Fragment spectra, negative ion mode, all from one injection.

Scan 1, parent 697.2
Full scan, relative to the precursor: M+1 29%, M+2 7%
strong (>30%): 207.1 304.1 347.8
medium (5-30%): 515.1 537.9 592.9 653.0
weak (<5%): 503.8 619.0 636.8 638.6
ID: Best ion formula, uncertain: C32H37N6O8S2-. Another ion of the same compound would help confirm this. tR 66 s. Energy setting: 35.

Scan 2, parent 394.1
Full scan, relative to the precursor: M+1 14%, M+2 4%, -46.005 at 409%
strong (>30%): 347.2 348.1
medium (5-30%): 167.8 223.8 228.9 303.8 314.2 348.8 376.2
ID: Best ion formula, uncertain: C17H20N3O6S-. Another ion of the same compound would help confirm this. tR 67 s. Energy setting: 35.

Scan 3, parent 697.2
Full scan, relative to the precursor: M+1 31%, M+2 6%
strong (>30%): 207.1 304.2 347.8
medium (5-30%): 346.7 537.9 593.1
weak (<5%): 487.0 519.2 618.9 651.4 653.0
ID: Best ion formula, uncertain: C32H37N6O8S2-. Another ion of the same compound would help confirm this. tR 68 s. Energy setting: 35.

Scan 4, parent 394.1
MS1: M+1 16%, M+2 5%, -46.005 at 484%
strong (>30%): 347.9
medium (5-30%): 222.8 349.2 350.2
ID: Best ion formula, uncertain: C17H20N3O6S-. Another ion of the same compound would help confirm this. tR 69 s. Energy setting: 35.

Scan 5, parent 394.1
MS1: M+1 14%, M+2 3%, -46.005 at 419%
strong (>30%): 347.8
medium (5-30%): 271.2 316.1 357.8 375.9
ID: Best ion formula, uncertain: C17H20N3O6S-. Another ion of the same compound would help confirm this. tR 71 s. Energy setting: 35.

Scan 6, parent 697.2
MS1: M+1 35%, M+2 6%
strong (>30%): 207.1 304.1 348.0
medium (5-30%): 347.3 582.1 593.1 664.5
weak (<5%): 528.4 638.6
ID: Tentatively Ampicillin, CC1(C)SC2C(NC(=O)C(N)c3ccccc3)C(=O)N2C1C(=O)O or a related isomer (C16H19N3O4S, [2M-H]-). Another ion of the same compound would help confirm this. tR 71 s. Energy setting: 35.

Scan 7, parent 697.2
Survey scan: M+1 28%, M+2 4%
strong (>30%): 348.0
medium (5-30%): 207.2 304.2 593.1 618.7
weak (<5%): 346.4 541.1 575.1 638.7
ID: Tentatively Ampicillin, CC1(C)SC2C(NC(=O)C(N)c3ccccc3)C(=O)N2C1C(=O)O or a related isomer (C16H19N3O4S, [2M-H]-). Another ion of the same compound would help confirm this. tR 73 s. Energy setting: 35.

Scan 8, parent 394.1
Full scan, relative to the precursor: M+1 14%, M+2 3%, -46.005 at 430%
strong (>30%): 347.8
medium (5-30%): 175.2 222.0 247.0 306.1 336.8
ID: Best ion formula, uncertain: C17H20N3O6S-. Another ion of the same compound would help confirm this. tR 74 s. Energy setting: 35.

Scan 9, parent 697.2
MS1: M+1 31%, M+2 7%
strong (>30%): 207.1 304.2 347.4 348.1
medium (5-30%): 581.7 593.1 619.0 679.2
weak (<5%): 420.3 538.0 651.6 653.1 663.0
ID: Tentatively Ampicillin, CC1(C)SC2C(NC(=O)C(N)c3ccccc3)C(=O)N2C1C(=O)O or a related isomer (C16H19N3O4S, [2M-H]-). Another ion of the same compound would help confirm this. tR 75 s. Energy setting: 35.

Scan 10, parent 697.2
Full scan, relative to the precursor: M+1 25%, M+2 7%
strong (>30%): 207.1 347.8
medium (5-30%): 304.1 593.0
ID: Best ion formula, uncertain: C32H37N6O8S2-. Another ion of the same compound would help confirm this. tR 76 s. Energy setting: 35.

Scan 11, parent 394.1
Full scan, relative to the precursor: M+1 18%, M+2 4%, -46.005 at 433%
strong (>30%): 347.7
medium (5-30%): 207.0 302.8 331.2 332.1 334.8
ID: Best ion formula, uncertain: C17H20N3O6S-. Another ion of the same compound would help confirm this. tR 77 s. Energy setting: 35.

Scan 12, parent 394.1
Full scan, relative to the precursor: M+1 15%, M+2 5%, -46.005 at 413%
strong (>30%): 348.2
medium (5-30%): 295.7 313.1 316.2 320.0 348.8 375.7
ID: Best ion formula, uncertain: C17H20N3O6S-. Another ion of the same compound would help confirm this. tR 78 s. Energy setting: 35.

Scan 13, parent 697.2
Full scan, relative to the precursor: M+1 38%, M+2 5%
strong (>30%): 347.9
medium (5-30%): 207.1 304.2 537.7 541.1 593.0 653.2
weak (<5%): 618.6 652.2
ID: Best ion formula, uncertain: C32H37N6O8S2-. Another ion of the same compound would help confirm this. tR 78 s. Energy setting: 35.

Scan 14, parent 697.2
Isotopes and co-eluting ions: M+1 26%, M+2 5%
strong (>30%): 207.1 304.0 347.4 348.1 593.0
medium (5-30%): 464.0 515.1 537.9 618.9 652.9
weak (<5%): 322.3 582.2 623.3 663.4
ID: Tentatively Ampicillin, CC1(C)SC2C(NC(=O)C(N)c3ccccc3)C(=O)N2C1C(=O)O or a related isomer (C16H19N3O4S, [2M-H]-). Another ion of the same compound would help confirm this. tR 80 s. Energy setting: 35.

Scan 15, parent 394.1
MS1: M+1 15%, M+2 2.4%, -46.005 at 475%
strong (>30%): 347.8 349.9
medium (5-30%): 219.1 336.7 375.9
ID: Best ion formula, uncertain: C17H20N3O6S-. Another ion of the same compound would help confirm this. tR 82 s. Energy setting: 35.

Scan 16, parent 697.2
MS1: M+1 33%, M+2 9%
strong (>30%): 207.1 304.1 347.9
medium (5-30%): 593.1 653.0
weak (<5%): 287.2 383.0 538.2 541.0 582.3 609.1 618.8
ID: Best ion formula, uncertain: C32H37N6O8S2-. Another ion of the same compound would help confirm this. tR 82 s. Energy setting: 35.

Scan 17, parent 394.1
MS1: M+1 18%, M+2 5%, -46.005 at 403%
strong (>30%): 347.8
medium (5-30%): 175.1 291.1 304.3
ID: Best ion formula, uncertain: C17H20N3O6S-. Another ion of the same compound would help confirm this. tR 83 s. Energy setting: 35.

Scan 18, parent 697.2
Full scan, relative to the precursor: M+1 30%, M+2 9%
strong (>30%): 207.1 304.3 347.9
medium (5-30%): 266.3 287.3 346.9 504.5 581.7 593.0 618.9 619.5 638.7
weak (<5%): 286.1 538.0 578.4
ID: Best ion formula, uncertain: C32H37N6O8S2-. Another ion of the same compound would help confirm this. tR 84 s. Energy setting: 35.

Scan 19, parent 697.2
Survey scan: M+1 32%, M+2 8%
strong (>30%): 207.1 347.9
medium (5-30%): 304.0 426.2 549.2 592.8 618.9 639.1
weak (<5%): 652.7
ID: Best ion formula, uncertain: C32H37N6O8S2-. Another ion of the same compound would help confirm this. tR 85 s. Energy setting: 35.

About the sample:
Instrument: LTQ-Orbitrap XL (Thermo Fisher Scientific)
Sample: blank injection
Data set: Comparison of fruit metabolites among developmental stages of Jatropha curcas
